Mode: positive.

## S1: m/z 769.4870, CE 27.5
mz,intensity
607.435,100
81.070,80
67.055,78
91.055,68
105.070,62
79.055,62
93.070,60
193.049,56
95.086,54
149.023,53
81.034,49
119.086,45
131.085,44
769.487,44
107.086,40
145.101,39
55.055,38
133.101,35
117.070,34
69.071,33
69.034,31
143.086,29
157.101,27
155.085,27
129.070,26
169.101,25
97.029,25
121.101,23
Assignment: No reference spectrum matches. No confident formula. Losses from the precursor: C6H10O5 to 607.435. Low-mass fragments fit 105.070 C8H9+, 91.055 C7H7+, 81.070 C6H9+.

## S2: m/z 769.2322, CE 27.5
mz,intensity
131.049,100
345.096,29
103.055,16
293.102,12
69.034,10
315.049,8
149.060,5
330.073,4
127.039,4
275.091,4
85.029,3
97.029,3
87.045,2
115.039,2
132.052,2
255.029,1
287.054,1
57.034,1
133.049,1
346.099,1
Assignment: Fragment formulas: 345.096 C18H17O7+, 131.049 C9H7O+. Tentative composition C38H41O17+. Confidence 0.51.

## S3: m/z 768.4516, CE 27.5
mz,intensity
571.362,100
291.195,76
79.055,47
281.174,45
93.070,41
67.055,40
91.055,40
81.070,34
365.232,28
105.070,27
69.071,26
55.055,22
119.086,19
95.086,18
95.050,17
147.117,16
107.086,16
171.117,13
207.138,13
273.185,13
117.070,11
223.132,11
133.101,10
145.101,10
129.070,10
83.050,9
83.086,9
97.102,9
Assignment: Peaks explained: 571.362 C34H51O7+, 291.195 C18H27O3+, 281.174 C16H25O4+, 93.070 C7H9+, 79.055 C6H7+, 67.055 C5H7+. Likely formula C40H62O13 ([M+NH4]+, ion C40H66NO13+). Confidence 0.77.

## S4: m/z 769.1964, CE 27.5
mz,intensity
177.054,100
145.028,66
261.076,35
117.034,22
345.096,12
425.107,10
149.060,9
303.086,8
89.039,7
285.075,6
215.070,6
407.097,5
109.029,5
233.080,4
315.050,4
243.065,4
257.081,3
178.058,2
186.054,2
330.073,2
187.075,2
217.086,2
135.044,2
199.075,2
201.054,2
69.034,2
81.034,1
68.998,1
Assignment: Assigned ions: 425.107 C19H21O11+, 345.096 C18H17O7+, 261.076 C14H13O5+, 177.054 C10H9O3+, 145.028 C9H5O2+, 117.034 C8H5O+. Likely formula C37H36O18 ([M+H]+, ion C37H37O18+). Confidence 0.80.

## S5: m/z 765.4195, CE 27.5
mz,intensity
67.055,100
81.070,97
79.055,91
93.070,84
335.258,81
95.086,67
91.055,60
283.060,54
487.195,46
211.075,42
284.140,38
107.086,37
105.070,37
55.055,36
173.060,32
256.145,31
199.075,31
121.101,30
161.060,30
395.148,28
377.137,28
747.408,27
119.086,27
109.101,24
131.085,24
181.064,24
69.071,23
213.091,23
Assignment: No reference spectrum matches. No confident formula. Low-mass fragments fit 95.086 C7H11+, 93.070 C7H9+, 81.070 C6H9+.

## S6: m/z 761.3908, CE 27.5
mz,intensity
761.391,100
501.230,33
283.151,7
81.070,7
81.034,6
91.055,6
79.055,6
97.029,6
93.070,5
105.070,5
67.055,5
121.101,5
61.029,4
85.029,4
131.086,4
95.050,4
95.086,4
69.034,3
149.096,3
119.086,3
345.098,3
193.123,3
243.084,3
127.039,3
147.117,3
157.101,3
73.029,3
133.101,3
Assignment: Peaks explained: 501.230 C22H38NaO11+, 283.151 C13H24NaO5+. Likely formula C35H62O16 ([M+Na]+, ion C35H62NaO16+). Confidence 0.75.

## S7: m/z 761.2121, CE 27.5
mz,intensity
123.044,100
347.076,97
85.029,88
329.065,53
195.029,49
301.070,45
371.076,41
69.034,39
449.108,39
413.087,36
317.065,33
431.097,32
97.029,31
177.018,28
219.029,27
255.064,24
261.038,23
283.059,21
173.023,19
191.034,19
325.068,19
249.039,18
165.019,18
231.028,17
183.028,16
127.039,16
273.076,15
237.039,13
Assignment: Fragment formulas: 347.076 C17H15O8+, 329.065 C17H13O7+, 301.070 C16H13O6+, 195.029 C9H7O5+, 123.044 C7H7O2+, 85.029 C4H5O2+. Tentative composition C32H41O21+. Confidence 0.59.

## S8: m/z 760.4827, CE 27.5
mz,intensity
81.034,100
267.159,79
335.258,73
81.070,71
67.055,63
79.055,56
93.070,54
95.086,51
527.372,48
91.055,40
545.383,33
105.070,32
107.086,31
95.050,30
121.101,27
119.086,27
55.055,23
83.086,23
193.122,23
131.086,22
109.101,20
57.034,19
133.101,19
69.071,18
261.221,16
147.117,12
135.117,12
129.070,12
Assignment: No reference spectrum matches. No confident formula. Low-mass fragments fit 93.070 C7H9+, 81.070 C6H9+, 81.034 C5H5O+.

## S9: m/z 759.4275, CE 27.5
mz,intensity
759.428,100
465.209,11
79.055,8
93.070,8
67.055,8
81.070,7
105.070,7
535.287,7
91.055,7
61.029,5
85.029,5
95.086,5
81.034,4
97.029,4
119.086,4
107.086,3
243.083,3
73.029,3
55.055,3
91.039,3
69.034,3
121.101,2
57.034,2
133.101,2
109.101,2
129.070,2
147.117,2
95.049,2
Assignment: Fragments: 465.209 C22H34NaO9+, 93.070 C7H9+, 79.055 C6H7+. Likely formula C40H64O12 ([M+Na]+, ion C40H64NaO12+). Confidence 0.75.
Possible structures for C40H64O12 [M+Na]+ (probability): Nonactin, CC1CC2CCC(O2)C(C)C(=O)OC(C)CC2CCC(O2)C(C)C(=O)OC(C)CC2CCC(O2)C(C)C(=O)OC(C)CC2CCC(O2)C(C)C(=O)O1, p=10%; other, p=90%

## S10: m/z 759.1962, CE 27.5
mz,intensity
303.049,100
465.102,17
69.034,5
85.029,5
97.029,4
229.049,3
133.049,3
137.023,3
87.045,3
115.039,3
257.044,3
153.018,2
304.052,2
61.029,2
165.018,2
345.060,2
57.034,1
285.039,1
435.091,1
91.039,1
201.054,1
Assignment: Fragments: 465.102 C21H21O12+, 303.049 C15H11O7+. [M+H]+ of C32H38O21; a weak lead is O=c1c(OC2OC(CO)C(O)C(O)C2OC2OCC(O)C(O)C2O)c(-c2ccc(O)c(O)c2)oc2cc(OC3OC(CO)C(O)C(O)C3O)cc(O)c12 or something close to it. Likely class: Flavonoids. Confidence 0.53.
Possible structures for C32H38O21 [M+H]+ (probability): O=c1c(OC2OC(CO)C(O)C(O)C2OC2OCC(O)C(OC3OC(CO)C(O)C(O)C3O)C2O)c(-c2ccc(O)c(O)c2)oc2cc(O)cc(O)c12, p=7%; O=c1c(OC2OC(CO)C(O)C(O)C2OC2OCC(O)C(O)C2O)c(-c2ccc(O)c(O)c2)oc2cc(OC3OC(CO)C(O)C(O)C3O)cc(O)c12, p=4%; other, p=89%

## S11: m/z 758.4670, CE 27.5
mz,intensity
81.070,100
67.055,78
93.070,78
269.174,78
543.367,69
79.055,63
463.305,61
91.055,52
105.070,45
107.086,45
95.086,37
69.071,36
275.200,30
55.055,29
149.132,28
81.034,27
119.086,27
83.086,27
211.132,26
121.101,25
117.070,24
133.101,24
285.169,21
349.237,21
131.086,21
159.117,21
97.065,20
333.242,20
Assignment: Tentative composition C39H68NO13+. Confidence 0.59.

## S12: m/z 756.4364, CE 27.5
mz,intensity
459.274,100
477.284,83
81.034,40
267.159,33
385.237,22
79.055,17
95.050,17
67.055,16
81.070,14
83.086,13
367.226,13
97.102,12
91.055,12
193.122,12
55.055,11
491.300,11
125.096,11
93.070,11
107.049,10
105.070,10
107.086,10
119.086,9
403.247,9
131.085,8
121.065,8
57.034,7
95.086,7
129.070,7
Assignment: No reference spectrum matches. No confident formula. Low-mass fragments fit 95.050 C6H7O+, 81.070 C6H9+, 81.034 C5H5O+.

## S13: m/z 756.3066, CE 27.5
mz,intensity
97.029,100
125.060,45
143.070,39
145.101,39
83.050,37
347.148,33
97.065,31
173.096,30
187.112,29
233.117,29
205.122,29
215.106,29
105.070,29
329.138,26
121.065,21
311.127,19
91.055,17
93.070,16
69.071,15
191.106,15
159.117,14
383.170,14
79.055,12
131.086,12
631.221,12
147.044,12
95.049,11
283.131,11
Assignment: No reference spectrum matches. Candidate ion formulas, none certain: C35H50NO17+ 0.81. If right, neutral C35H46O17, [M+NH4]+. If C35H50NO17+: peaks explained: 145.101 C11H13+, 143.070 C7H11O3+, 125.060 C7H9O2+, 97.029 C5H5O2+.

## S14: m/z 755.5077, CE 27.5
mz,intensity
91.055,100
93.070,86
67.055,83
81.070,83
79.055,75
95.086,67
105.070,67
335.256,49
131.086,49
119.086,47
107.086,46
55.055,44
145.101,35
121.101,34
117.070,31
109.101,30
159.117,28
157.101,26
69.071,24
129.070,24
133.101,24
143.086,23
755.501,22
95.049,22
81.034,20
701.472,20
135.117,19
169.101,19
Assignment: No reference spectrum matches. No confident formula. Low-mass fragments fit 95.086 C7H11+, 93.070 C7H9+, 91.055 C7H7+.

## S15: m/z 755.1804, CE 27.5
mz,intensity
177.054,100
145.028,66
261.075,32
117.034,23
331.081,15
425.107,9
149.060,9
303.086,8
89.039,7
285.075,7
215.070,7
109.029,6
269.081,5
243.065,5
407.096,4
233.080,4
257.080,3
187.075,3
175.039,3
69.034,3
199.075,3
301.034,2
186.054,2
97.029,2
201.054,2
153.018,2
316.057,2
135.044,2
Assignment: Tentative composition C36H35O18+. Confidence 0.59.

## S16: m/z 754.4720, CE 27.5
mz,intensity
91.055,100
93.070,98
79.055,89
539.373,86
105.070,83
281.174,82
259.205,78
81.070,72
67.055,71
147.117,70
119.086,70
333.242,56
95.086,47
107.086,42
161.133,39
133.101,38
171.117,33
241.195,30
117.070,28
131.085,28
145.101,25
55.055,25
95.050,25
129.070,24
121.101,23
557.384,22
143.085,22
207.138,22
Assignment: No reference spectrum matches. No confident formula. Low-mass fragments fit 105.070 C8H9+, 93.070 C7H9+, 91.055 C7H7+.

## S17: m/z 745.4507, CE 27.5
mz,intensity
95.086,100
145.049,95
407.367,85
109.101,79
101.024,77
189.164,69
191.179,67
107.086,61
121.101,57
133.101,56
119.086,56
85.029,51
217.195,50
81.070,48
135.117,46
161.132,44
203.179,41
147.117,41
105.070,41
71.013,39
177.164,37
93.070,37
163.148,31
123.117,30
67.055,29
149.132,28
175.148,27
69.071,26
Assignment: Peaks explained: 145.049 C6H9O4+, 95.086 C7H11+. Tentative composition C42H65O11+. Confidence 0.63.

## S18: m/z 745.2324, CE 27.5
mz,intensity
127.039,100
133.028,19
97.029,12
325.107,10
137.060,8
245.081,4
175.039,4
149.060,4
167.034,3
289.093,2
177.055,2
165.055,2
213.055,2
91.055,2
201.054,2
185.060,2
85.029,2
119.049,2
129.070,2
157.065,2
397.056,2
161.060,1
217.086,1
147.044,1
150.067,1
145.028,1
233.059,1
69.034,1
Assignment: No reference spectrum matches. Candidate ion formulas, none certain: C36H41O17+ 0.88. If right, neutral C36H40O17, [M+H]+. If C36H41O17+: fragments: 325.107 C19H17O5+, 133.028 C8H5O2+, 127.039 C6H7O3+, 97.029 C5H5O2+.

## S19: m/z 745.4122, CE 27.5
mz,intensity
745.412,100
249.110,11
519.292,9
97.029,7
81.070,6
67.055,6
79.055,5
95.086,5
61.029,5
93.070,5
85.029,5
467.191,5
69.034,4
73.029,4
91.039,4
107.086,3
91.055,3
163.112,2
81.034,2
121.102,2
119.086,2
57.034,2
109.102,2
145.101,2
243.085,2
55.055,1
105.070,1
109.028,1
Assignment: Fragments: 519.292 C27H44NaO8+, 249.110 C12H18NaO4+. Likely formula C39H62O12 ([M+Na]+, ion C39H62NaO12+). Confidence 0.78.
